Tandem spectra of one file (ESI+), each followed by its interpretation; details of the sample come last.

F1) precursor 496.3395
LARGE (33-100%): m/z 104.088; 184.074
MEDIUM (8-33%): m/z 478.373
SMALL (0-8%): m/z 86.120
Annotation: Tentative composition C24H51NO7P+. RT 1301 s.

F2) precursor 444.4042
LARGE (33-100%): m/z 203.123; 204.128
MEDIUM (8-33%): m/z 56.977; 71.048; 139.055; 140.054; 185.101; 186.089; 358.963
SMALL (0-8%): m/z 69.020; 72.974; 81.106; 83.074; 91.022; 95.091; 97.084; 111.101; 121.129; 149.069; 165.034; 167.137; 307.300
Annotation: Tentative composition C26H54NO4+. Some main peaks are unassigned, so the spectrum may be mixed. RT 1301 s.

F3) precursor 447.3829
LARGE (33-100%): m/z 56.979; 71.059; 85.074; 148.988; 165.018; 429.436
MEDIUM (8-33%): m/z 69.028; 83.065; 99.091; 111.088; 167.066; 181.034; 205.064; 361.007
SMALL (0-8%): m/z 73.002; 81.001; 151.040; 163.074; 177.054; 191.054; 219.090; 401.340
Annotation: Tentative composition C29H51O3+. A better scan would help confirm this. Some main peaks are unassigned, so the spectrum may be mixed. RT 1301 s.

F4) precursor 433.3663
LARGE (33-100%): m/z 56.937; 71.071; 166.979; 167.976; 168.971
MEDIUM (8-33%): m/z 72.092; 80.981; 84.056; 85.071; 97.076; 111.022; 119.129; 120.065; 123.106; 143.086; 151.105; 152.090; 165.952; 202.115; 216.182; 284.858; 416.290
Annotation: No confident formula. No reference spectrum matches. RT 1301 s.

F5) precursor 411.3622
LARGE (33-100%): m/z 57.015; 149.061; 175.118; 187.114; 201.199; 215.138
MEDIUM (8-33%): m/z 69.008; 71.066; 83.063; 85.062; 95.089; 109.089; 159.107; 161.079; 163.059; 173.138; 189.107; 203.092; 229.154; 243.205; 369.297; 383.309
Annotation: Tentative composition C29H47O+. A better scan would help confirm this. Some main peaks are unassigned, so the spectrum may be mixed. RT 1301 s.

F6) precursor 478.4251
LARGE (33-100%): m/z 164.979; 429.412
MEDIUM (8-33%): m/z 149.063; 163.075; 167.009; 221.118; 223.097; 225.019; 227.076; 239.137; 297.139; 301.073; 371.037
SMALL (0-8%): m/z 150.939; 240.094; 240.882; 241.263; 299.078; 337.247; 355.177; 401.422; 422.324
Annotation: Tentative composition C30H56NO3+. A better scan would help confirm this. RT 1301 s.

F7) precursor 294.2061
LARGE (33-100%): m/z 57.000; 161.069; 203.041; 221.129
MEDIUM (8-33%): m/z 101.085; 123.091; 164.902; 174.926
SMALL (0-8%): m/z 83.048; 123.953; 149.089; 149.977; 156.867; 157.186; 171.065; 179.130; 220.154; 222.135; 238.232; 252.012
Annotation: Tentative composition C17H28NO3+. A better scan would help confirm this. Some main peaks are unassigned, so the spectrum may be mixed. RT 1301 s.

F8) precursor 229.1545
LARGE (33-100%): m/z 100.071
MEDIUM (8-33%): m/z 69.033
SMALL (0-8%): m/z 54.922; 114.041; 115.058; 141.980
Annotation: Tentative composition C11H21N2O3+. A better scan would help confirm this. Some main peaks are unassigned, so the spectrum may be mixed. RT 1301 s.

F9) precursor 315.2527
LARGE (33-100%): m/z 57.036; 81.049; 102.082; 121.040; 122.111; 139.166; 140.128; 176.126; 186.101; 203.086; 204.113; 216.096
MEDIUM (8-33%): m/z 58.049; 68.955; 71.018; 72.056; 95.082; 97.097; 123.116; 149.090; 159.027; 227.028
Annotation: Tentative composition C18H35O4+. Some main peaks are unassigned, so the spectrum may be mixed. RT 1301 s.

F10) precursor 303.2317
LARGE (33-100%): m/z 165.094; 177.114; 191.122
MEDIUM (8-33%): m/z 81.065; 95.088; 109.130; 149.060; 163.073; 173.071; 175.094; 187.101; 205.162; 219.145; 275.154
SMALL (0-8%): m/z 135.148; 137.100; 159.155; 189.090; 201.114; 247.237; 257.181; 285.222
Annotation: Tentative composition C20H31O2+. Some main peaks are unassigned, so the spectrum may be mixed. RT 1302 s.

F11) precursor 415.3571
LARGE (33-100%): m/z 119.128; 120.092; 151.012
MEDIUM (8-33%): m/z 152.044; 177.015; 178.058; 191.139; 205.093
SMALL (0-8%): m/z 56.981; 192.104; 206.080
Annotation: Composition C28H47O2+; not identified further. A better scan would help confirm this. Some main peaks are unassigned, so the spectrum may be mixed. RT 1302 s.

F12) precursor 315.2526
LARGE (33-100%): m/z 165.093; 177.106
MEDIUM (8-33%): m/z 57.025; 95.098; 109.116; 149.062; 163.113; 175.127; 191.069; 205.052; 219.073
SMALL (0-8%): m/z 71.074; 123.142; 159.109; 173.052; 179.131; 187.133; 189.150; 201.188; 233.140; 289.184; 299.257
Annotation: Composition C18H35O4+; not identified further. A better scan would help confirm this. Some main peaks are unassigned, so the spectrum may be mixed. RT 1303 s.

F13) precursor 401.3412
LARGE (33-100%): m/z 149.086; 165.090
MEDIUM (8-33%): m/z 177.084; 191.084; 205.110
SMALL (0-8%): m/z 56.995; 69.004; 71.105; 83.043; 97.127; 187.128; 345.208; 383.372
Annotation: Tentative composition C27H45O2+. RT 1303 s.

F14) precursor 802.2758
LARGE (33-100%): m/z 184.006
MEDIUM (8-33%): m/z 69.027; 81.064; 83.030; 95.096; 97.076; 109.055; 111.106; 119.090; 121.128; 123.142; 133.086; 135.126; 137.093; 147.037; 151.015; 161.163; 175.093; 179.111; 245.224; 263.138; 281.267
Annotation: No confident formula. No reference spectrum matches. RT 1303 s.

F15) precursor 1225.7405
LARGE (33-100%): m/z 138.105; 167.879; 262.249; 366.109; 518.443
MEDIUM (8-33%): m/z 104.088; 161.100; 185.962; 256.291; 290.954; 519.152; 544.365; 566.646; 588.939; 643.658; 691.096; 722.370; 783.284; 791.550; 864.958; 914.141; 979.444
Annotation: Tentative composition C60H109N2O23+. A better scan would help confirm this. Some main peaks are unassigned, so the spectrum may be mixed. RT 1304 s.

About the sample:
Organism or sample type: Homo sapiens
Acquired on: Orbitrap Eclipse
Material: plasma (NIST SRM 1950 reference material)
Method: MS/MS in quadrupole linear ion trap
Study: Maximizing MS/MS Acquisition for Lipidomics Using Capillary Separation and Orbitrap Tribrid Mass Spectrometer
